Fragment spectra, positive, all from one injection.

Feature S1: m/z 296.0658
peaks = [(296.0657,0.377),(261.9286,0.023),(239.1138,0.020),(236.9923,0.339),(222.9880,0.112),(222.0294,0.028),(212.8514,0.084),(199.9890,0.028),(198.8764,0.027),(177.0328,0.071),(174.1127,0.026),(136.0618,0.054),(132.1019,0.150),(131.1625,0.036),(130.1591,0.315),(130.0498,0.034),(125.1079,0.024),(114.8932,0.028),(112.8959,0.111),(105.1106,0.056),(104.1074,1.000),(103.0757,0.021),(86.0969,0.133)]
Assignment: [M+K]+ of C8H20NO6P, probably Glycero-3-phosphocholine, C[N+](C)(C)CCOP(=O)([O-])OCC(O)CO. Class: Glycerophospholipids. (p = 0.72). Eluted at 0.3 min.
Structure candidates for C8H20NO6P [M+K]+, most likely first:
0.72 Glycero-3-phosphocholine, C[N+](C)(C)CCOP(=O)([O-])OCC(O)CO
0.05 beta-glycerylphosphocholine, C[N+](C)(C)CCOP(=O)([O-])OC(CO)CO
0.23 something else
Assigned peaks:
296.0657: C8H20KNO6P+ (precursor)
236.9923: C5H11KO6P+ (piece *CCOP(=O)([O-])OCC(O)CO)
177.0328: C6H10O4P+
132.1019: C6H14NO2+
104.1074: C5H14NO+ choline
86.0969: C5H12N+

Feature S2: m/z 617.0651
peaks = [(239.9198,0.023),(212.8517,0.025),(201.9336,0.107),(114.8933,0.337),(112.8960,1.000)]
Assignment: Reads as inorganic or metal-containing ion. (p = 0.80). Eluted at 0.3 min.

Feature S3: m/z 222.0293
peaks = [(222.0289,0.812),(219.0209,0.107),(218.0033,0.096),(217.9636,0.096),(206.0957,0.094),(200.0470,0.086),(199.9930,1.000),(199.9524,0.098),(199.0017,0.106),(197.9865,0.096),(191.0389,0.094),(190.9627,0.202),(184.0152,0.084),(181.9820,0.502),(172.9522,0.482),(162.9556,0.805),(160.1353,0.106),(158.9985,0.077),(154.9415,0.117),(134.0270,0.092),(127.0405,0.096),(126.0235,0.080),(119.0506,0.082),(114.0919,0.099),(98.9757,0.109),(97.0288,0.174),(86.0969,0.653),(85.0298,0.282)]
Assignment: Ion formula probably C5H14KNO4P+. Eluted at 0.4 min.

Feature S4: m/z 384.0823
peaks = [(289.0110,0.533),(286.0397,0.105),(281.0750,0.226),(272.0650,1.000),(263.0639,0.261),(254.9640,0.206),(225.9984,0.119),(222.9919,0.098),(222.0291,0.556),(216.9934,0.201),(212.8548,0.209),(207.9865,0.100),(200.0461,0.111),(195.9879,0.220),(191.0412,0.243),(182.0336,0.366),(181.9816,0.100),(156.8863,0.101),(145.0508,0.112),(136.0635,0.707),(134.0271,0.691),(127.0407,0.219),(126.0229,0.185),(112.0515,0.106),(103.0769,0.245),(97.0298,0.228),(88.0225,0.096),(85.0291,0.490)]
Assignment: Precursor loses C6H10O5 to 222.0291. Low-mass fragments fit 85.0291 C4H5O2+. No formula scored well. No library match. Eluted at 0.4 min.

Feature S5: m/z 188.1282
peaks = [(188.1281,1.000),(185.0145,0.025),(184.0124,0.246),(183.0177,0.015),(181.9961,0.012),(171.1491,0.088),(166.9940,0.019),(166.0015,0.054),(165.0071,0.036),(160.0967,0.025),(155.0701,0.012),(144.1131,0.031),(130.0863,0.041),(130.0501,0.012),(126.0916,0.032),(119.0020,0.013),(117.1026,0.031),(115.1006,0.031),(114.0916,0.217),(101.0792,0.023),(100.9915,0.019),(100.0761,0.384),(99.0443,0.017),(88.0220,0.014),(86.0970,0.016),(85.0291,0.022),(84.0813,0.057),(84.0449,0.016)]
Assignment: Ion formula probably C9H18NO3+. (p = 0.76). Eluted at 0.4 min.
Assigned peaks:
188.1281: C9H18NO3+ (precursor)
160.0967: C7H14NO3+
130.0863: C6H12NO2+
126.0916: C7H12NO+
114.0916: C6H12NO+
100.0761: C5H10NO+
99.0443: C5H7O2+
86.0970: C5H12N+
85.0291: C4H5O2+
84.0813: C5H10N+
84.0449: C4H6NO+

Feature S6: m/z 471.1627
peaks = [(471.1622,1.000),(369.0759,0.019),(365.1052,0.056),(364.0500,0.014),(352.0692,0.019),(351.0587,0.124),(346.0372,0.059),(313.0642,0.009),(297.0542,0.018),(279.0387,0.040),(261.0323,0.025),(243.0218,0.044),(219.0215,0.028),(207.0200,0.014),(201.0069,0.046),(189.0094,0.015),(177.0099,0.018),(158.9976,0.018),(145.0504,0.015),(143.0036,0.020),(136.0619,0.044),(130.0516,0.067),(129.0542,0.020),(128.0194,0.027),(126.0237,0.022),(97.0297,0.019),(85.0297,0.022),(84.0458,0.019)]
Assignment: Low-mass fragments fit 85.0297 C4H5O2+, 84.0458 C4H6NO+. No formula scored well. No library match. Eluted at 0.4 min.

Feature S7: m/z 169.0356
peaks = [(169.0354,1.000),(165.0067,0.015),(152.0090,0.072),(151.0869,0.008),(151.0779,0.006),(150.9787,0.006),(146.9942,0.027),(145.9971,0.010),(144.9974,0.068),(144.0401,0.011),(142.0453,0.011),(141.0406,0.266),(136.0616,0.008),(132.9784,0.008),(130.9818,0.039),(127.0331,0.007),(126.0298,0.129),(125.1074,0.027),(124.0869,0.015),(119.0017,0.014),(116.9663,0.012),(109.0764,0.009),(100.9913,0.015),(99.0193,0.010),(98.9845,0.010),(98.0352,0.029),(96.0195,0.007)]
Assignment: [M+H]+ of C5H4N4O3; best candidate, uncertain: Uric acid, O=c1[nH]c(=O)c2[nH]c(O)nc2[nH]1. Class: Imidazopyrimidines. This scan alone may not settle the call. (p = 0.58). Eluted at 0.4 min.
Structure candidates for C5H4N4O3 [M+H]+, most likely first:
0.58 Uric acid, O=c1[nH]c(=O)c2[nH]c(O)nc2[nH]1
0.11 2,4-dihydro-1H-pyrazolo[4,3-d]pyrimidine-3,5,7-trione, O=c1[nH]c(=O)c2[nH][nH]c(=O)c2[nH]1
0.31 something else
Assigned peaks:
169.0354: C5H5N4O3+ (precursor)
141.0406: C4H5N4O2+
126.0298: C4H4N3O2+
98.0352: C3H4N3O+

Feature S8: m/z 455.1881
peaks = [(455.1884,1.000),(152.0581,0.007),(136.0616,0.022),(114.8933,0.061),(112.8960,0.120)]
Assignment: Composition C20H32NaO10+; not identified further. This ion alone may not settle the call. Eluted at 0.4 min.

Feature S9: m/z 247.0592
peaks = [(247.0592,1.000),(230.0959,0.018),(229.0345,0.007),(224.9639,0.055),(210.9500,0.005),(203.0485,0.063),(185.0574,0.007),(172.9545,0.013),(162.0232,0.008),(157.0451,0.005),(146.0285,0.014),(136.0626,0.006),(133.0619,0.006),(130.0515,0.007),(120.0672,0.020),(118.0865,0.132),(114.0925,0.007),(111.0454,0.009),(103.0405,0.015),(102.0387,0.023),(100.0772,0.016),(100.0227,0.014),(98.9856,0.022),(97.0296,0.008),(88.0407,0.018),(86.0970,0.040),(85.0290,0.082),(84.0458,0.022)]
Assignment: Ion formula probably C9H12KN4O2+. This ion alone may not settle the call. Eluted at 0.5 min.

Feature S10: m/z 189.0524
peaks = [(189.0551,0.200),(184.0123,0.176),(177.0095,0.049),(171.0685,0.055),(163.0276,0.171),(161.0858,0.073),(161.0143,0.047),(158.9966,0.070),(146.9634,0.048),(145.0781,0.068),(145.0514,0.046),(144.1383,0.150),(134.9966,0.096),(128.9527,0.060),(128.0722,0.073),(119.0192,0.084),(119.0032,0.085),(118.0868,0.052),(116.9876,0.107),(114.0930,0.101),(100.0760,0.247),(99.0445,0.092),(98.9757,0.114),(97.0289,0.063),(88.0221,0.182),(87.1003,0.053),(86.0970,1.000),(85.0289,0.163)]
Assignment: No formula scored well. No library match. Eluted at 0.5 min.

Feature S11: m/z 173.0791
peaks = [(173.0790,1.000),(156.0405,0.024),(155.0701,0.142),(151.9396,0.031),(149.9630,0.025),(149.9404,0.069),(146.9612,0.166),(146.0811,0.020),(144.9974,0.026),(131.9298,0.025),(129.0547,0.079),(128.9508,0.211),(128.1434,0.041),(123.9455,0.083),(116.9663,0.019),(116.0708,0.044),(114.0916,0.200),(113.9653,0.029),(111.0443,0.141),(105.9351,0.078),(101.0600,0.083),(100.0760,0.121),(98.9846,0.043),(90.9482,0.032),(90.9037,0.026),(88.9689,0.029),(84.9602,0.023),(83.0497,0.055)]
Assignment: Low-mass fragments fit 116.0708 C5H10NO2+. No formula scored well. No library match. Eluted at 0.5 min.

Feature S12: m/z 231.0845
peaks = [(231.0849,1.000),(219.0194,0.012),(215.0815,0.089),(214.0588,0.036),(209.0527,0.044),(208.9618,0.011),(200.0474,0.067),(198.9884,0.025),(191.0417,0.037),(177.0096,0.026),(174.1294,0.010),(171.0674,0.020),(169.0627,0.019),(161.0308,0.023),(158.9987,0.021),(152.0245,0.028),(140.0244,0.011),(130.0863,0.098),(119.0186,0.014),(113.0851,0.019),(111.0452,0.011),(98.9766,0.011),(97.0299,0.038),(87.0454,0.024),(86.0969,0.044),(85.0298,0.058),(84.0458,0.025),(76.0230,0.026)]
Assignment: Ion formula probably C9H12N4NaO2+. This ion alone may not settle the call. Eluted at 0.5 min.

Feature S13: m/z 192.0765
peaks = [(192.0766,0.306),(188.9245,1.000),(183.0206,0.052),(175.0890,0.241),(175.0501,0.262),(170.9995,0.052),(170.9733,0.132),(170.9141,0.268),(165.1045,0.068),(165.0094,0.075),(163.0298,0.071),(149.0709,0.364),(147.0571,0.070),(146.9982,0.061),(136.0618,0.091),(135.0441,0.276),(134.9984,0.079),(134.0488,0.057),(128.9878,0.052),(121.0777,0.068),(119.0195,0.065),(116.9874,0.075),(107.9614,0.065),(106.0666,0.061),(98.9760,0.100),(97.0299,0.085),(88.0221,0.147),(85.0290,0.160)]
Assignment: Composition C9H10N3O2+; not identified further. This scan alone may not settle the call. Much of the strong signal is not assigned to this ion. Eluted at 0.5 min.

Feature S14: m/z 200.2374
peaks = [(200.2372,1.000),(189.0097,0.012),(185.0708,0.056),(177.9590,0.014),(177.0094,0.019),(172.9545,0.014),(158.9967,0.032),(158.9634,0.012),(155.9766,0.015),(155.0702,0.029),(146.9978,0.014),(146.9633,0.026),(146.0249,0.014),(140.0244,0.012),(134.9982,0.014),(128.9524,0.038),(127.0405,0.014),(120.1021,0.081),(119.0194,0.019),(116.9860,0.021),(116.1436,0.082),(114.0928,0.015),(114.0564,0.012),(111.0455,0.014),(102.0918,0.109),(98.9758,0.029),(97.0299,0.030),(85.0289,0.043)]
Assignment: Ion formula probably C13H30N+. Eluted at 0.5 min.

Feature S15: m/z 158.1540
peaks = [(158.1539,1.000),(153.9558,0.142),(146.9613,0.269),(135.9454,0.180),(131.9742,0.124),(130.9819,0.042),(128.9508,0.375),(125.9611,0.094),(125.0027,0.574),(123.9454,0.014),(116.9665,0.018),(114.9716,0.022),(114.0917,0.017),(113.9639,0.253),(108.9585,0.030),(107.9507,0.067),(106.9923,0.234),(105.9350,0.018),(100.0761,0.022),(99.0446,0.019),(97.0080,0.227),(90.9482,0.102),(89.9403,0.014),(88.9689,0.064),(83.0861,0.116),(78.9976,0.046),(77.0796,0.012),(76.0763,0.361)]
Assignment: Likely formula C9H19NO ([M+H]+, ion C9H20NO+). Much of the strong signal is not assigned to this ion. Eluted at 0.5 min.

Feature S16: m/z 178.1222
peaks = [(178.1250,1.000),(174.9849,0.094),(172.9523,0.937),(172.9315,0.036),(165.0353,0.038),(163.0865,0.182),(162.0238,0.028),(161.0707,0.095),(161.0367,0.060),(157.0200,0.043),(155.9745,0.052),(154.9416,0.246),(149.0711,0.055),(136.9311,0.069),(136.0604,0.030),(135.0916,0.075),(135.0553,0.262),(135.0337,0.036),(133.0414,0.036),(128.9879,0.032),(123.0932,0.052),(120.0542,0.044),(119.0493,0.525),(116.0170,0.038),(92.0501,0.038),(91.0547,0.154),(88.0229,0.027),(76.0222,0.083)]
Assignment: Ion formula probably C11H16NO+. Eluted at 0.5 min.

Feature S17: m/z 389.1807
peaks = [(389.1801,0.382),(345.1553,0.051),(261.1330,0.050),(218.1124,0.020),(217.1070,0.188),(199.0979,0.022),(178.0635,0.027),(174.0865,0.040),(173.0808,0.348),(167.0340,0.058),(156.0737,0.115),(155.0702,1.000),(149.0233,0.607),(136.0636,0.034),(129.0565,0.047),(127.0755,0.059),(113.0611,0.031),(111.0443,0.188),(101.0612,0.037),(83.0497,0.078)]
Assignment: [M+H]+ of C18H28O9; best candidate, uncertain: 1,4,7,14,17-pentaoxacyclotricosane-8,13,18,23-tetrone, O=C1CCCCC(=O)OCCOC(=O)CCCCC(=O)OCCOCCO1. (p = 0.65). Eluted at 0.6 min.
Structure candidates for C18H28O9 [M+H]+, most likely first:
0.65 1,4,7,14,17-pentaoxacyclotricosane-8,13,18,23-tetrone, O=C1CCCCC(=O)OCCOC(=O)CCCCC(=O)OCCOCCO1
0.35 something else
Assigned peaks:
389.1801: C18H29O9+ (precursor)
345.1553: C16H25O8+
261.1330: C12H21O6+
217.1070: C10H17O5+
167.0340: C8H7O4+
149.0233: C8H5O3+
129.0565: C6H9O3+
127.0755: C7H11O2+
111.0443: C6H7O2+
83.0497: C5H7O+

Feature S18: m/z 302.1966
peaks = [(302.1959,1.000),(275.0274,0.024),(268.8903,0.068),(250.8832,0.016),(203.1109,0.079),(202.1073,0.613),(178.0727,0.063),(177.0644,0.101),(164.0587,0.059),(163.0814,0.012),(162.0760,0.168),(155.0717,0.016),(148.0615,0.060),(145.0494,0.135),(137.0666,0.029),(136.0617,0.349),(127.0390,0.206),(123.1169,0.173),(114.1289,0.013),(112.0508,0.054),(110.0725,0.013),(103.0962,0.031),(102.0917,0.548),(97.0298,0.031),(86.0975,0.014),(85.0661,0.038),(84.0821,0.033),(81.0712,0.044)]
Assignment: Likely formula C15H27NO5 ([M+H]+, ion C15H28NO5+). This scan alone may not settle the call. (p = 0.73). Eluted at 0.6 min.
Structure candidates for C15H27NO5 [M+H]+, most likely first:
0.38 CC1(C)CC(O)CC(C)(C)N1CCOC(=O)CCC(=O)O
0.62 something else
Assigned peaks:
302.1959: C15H28NO5+ (precursor)
202.1073: C9H16NO4+
178.0727: C6H12NO5+
162.0760: C6H12NO4+
148.0615: C5H10NO4+
145.0494: C6H9O4+
136.0617: C4H10NO4+
127.0390: C6H7O3+
123.1169: C9H15+
102.0917: C5H12NO+
97.0298: C5H5O2+
85.0661: C5H9O+
84.0821: C5H10N+
81.0712: C6H9+

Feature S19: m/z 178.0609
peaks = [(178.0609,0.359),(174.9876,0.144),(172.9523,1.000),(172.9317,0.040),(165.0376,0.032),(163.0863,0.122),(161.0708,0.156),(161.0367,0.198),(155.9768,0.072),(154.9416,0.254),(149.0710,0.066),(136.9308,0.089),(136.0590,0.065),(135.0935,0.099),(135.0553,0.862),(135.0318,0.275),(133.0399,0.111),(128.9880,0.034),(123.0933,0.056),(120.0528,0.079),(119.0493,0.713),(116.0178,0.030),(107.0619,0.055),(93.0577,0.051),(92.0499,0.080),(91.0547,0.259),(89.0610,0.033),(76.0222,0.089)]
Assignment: Composition C8H8N3O2+; not identified further. Eluted at 0.6 min.

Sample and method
Species: Homo sapiens
Mass spectrometer: Q Exactive
Study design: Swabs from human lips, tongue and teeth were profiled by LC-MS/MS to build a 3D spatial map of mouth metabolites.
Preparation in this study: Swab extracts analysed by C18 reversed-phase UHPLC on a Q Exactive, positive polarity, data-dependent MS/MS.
Material: mouth swab
Method: C18 RP-UHPLC, Q Exactive, positive mode
Project: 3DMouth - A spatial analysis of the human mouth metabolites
